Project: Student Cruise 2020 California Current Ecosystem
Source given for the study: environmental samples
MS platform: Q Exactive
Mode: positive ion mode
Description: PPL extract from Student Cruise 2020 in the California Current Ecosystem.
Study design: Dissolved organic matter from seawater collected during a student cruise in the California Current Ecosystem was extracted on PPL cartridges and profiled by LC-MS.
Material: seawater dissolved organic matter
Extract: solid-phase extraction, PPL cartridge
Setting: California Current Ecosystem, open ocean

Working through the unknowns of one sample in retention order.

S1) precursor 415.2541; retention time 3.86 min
strong (>30%): 89.060 [C4H9O2+ from *CCOCCO] 133.086 [C6H13O3+ from *CCOCCOCCO]
medium (5-30%): 87.045 [C4H7O2+] 177.112 [C8H17O4+ from *CCOCCOCCOCCO] 362.131 380.141 398.150
weak (<5%): 95.050 101.060 127.039 320.116 334.135 352.147 366.121
What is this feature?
[M+H]+ of C18H38O10, probably Nonaethylene glycol, OCCOCCOCCOCCOCCOCCOCCOCCOCCO. Class: Organooxygen compounds. (p = 0.87).
Chance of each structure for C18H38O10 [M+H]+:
Nonaethylene glycol, OCCOCCOCCOCCOCCOCCOCCOCCOCCO (0.87)
not listed (0.13)

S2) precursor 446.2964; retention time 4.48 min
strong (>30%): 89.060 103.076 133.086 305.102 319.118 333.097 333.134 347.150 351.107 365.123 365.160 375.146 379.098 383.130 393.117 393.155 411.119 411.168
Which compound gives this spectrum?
Ion formula probably C19H44NO10+. Some main peaks are unassigned, so the spectrum may be mixed.

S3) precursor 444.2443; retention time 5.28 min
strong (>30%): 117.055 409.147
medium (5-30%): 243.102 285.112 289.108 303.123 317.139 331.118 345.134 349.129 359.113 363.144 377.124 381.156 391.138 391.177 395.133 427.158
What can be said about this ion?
Tentatively COC(=O)COCCOCCOCCOCCOCCOCCOCC(=O)OC or a related isomer (C18H34O11, [M+NH4]+). Some main peaks are unassigned, so the spectrum may be mixed.

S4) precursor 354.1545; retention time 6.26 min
strong (>30%): 188.071 [C11H10NO2+] 234.112 [C13H16NO3+] 262.108 [C14H16NO4+ (loss of C3H8O3)] 290.103 [C15H16NO5+ (loss of C2H8O2)] 294.134 [C15H20NO5+ (loss of C2H4O2)] 319.154 322.129 [C16H20NO6+ (loss of CH4O)] 337.165
medium (5-30%): 159.080 [C11H11O+] 202.086 230.081 259.133 [C16H19O3+ (loss of CH5NO4)] 273.149 276.125 [C15H18NO4+ (loss of C2H6O3)] 291.159 301.143 337.128 354.155 [precursor]
Best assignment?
C17H24NO7+; most likely C17H23NO7 as [M+H]+. No structure assigned. (p = 0.82)

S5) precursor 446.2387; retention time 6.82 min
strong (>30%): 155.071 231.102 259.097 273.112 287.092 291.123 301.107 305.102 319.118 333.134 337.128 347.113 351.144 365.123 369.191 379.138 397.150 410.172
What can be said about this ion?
Ion formula probably C21H36NO9+. This ion alone may not settle the call.

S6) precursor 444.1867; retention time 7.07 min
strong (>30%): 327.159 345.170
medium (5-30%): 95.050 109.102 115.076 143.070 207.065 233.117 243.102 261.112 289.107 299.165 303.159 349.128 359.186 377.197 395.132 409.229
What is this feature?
Ion formula probably C20H30NO10+. This spectrum alone may not be enough to confirm it. Some main peaks are unassigned, so the spectrum may be mixed.

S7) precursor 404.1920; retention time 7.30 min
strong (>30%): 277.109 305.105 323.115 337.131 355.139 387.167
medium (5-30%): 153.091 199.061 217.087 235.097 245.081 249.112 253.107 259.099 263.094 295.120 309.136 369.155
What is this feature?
C18H30NO9+; most likely C18H26O9 as [M+NH4]+. No structure assigned.

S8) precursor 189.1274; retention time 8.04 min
strong (>30%): 189.128 [precursor]
medium (5-30%): 97.029 105.070 [C8H9+ (loss of C5H8O)] 119.086 [C9H11+ (loss of C4H6O)] 128.062 [C10H8+•] 143.086 [C11H11+ (loss of C2H6O)] 147.081 [C10H11O+ (loss of C3H6)] 161.096 [C11H13O+ (loss of C2H4)] 174.104 [C12H14O+•]
weak (<5%): 79.055 [C6H7+] 91.055 [C7H7+ (loss of C6H10O)] 117.070 [C9H9+ (loss of C4H8O)] 129.070 [C10H9+ (loss of C3H8O)] 133.101 [C10H13+ (loss of C3H4O)] 145.065 [C10H9O+ (loss of C3H8)] 161.133 [C12H17+ (loss of CO)] 171.117 [C13H15+ (loss of H2O)] 174.068
Annotation?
Composition C13H17O+; not identified further. (p = 1.00)

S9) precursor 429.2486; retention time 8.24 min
strong (>30%): 209.117 [C12H17O3+] 237.112 [C13H17O4+]
medium (5-30%): 83.050 [C5H7O+] 107.086 [C8H11+] 109.065 [C7H9O+] 119.086 [C9H11+] 135.081 [C9H11O+] 181.050 [C9H9O4+] 191.107 [C12H15O2+] 219.101 293.175 [C17H25O4+] 302.148 316.162 334.174 355.177 362.169 380.182 411.240 [C22H35O7+ (loss of H2O)]
Identity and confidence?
C22H37O8+; most likely C22H36O8 as [M+H]+. No structure assigned. (p = 0.89)

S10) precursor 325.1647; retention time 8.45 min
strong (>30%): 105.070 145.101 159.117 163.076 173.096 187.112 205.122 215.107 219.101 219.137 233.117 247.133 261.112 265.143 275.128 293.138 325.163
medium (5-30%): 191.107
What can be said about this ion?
Precursor loses CH4O to 293.138, C2H4O2 to 265.143, C6H12O6 to 145.101. Small ions: 145.101 C11H13+, 105.070 C8H9+. No confident formula. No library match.

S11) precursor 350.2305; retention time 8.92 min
strong (>30%): 350.231 [precursor]
medium (5-30%): 83.086 [C6H11+] 96.081 [C6H10N+] 189.112 [C9H17O4+] 255.138 273.149 287.165 315.159 315.196 318.136 318.172 333.170
weak (<5%): 81.071 [C6H9+] 93.071 [C7H9+] 111.081 [C7H11O+] 121.102 [C9H13+] 301.144 333.206
Annotation?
Composition C18H33NNaO4+; not identified further. This ion alone may not settle the call. (p = 0.96)

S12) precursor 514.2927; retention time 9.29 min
strong (>30%): 112.112 [C7H14N+] 184.074 [C5H15NO4P+] 398.306 496.283 [C26H43NO6P+ (loss of H2O)] 514.295 [precursor]
medium (5-30%): 86.097 [C5H12N+] 93.070 [C7H9+] 95.086 [C7H11+] 105.070 [C8H9+] 107.086 [C8H11+] 119.086 [C9H11+] 126.128 [C8H16N+] 387.184 405.148 416.316 [C26H42NO3+ (loss of H3PO4)] 447.205 465.171 465.228
Annotation?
Tentatively the lipid LPC 18:5 (C26H44NO7P, [M+H]+). (p = 0.57)

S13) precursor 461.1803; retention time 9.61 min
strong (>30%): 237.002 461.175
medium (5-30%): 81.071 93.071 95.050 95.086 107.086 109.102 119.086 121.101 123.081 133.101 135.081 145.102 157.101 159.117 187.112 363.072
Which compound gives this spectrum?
Small ions: 159.117 C12H15+, 157.101 C12H13+, 145.102 C11H13+, 135.081 C9H11O+, 133.101 C10H13+, 123.081 C8H11O+, 121.101 C9H13+, 119.086 C9H11+, 109.102 C8H13+, 107.086 C8H11+, 95.086 C7H11+, 95.050 C6H7O+, 93.071 C7H9+, 81.071 C6H9+. No confident formula. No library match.

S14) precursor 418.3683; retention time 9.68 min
strong (>30%): 126.128 [C8H16N+] 201.112 418.370 [precursor]
medium (5-30%): 81.071 [C6H9+] 95.086 [C7H11+] 107.086 [C8H11+] 109.065 [C7H9O+] 111.045 [C6H7O2+] 119.086 [C9H11+] 121.102 [C9H13+] 129.055 133.101 [C10H13+] 135.081 [C9H11O+] 164.107 [C10H14NO+] 177.091 [C11H13O2+] 183.102 277.143 337.166
Best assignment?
Ion formula probably C27H48NO2+. (p = 0.76).
Chance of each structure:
Calcidiol, C=C1CCC(O)CC1=CC=C1CCCC2(C)C1CCC2C(C)CCCC(C)(C)O as [M+NH4]+ (0.30)
alfacalcidol, C=C1C(=CC=C2CCCC3(C)C2CCC3C(C)CCCC(C)C)CC(O)CC1O as [M+NH4]+ (0.16)
CCCCCCC(C)(C)C=CCC=CCC=CCC=CCCCC(=O)NC(C)CO as [M+H]+ (0.04)
not listed (0.50)

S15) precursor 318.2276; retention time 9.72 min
strong (>30%): 81.071 [C6H9+] 95.086 [C7H11+] 109.102 [C8H13+] 173.133 [C13H17+] 177.091 191.143 [C13H19O+] 209.117 219.138 [C14H19O2+ (loss of C2H13NO3)] 223.169 [C14H23O2+ (loss of C2H9NO3)] 237.149 [C14H21O3+ (loss of C2H11NO2)] 269.175 [C15H25O4+ (loss of CH7NO)]
medium (5-30%): 107.086 [C8H11+] 121.101 [C9H13+] 125.060 [C7H9O2+] 131.086 [C10H11+] 139.075 [C8H11O2+] 149.096 [C10H13O+] 209.153
What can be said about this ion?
Ion formula probably C16H32NO5+. (p = 0.57)

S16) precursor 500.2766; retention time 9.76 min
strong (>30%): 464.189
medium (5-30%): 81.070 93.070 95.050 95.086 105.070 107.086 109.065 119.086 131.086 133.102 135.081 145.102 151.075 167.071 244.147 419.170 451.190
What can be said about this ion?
Small ions: 145.102 C11H13+, 135.081 C9H11O+, 133.102 C10H13+, 131.086 C10H11+, 119.086 C9H11+, 109.065 C7H9O+, 107.086 C8H11+, 105.070 C8H9+, 95.086 C7H11+, 95.050 C6H7O+, 93.070 C7H9+, 81.070 C6H9+. No confident formula. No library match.

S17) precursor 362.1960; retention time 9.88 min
strong (>30%): 165.091 [C10H13O2+] 270.149 [C17H20NO2+ (loss of C3H8O3)] 274.181 [C17H24NO2+ (loss of C3H4O3)] 302.176 [C18H24NO3+ (loss of C2H4O2)] 330.171 [C19H24NO4+ (loss of CH4O)]
medium (5-30%): 81.071 [C6H9+] 95.086 [C7H11+] 119.086 [C9H11+] 133.102 [C10H13+] 225.109 235.170 [C15H23O2+] 242.154 [C16H20NO+] 267.197 274.145 [C16H20NO3+ (loss of C4H8O2)] 285.149 [C18H21O3+ (loss of C2H7NO2)] 299.200 345.209 362.200 [precursor]
What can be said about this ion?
C20H28NO5+; most likely C20H27NO5 as [M+H]+. No structure assigned. (p = 0.86)

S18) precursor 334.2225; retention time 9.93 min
strong (>30%): 111.044 [C6H7O2+] 115.076 [C6H11O2+] 147.117 [C11H15+] 175.112 [C12H15O+] 193.122 225.148 [C13H21O3+] 303.181 [C15H27O6+ (loss of CH5N)]
medium (5-30%): 125.096 [C8H13O+] 129.055 [C6H9O3+] 129.091 [C7H13O2+] 133.101 [C10H13+] 143.070 [C7H11O3+] 157.122 [C9H17O2+] 161.081 [C7H13O4+] 165.128 [C11H17O+] 221.117 280.263 285.174
Identity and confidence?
C16H32NO6+; most likely C16H28O6 as [M+NH4]+. No structure assigned. (p = 0.73)

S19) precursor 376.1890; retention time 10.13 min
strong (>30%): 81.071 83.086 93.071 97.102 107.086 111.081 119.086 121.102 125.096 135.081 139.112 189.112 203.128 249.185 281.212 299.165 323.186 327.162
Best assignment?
Small ions: 139.112 C9H15O+, 135.081 C9H11O+, 125.096 C8H13O+, 121.102 C9H13+, 119.086 C9H11+, 111.081 C7H11O+, 107.086 C8H11+, 97.102 C7H13+, 93.071 C7H9+, 83.086 C6H11+, 81.071 C6H9+. No confident formula. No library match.

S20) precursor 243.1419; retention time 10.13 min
strong (>30%): 187.079 [C9H15O2S+ (loss of C4H8)] 243.141 [precursor]
medium (5-30%): 83.086 [C6H11+] 95.086 [C7H11+] 109.102 [C8H13+] 111.081 [C7H11O+] 139.076 [C8H11O2+] 149.133 [C11H17+ (loss of C2H6O2S)] 195.138 [C12H19O2+ (loss of CH4S)]
weak (<5%): 93.070 151.148 [C11H19+ (loss of C2H4O2S)] 167.143 175.148 [C13H19+ (loss of H4O2S)] 183.117
What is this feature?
C13H23O2S+; most likely C13H22O2S as [M+H]+. No structure assigned. (p = 0.72)

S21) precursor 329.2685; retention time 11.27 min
strong (>30%): 81.071 [C6H9+] 95.086 [C7H11+] 109.102 [C8H13+] 121.101 [C9H13+] 135.117 [C10H15+] 219.211 [C16H27+] 237.221 [C16H29O+ (loss of C3H8O3)] 315.253
medium (5-30%): 83.086 [C6H11+] 93.070 [C7H9+] 97.102 [C7H13+] 107.086 [C8H11+] 123.117 [C9H15+] 147.116 [C11H15+] 149.133 [C11H17+] 163.148 [C12H19+] 265.216 [C17H29O2+ (loss of C2H8O2)] 269.247
Annotation?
C19H37O4+; most likely C19H36O4 as [M+H]+. No structure assigned. (p = 0.99)
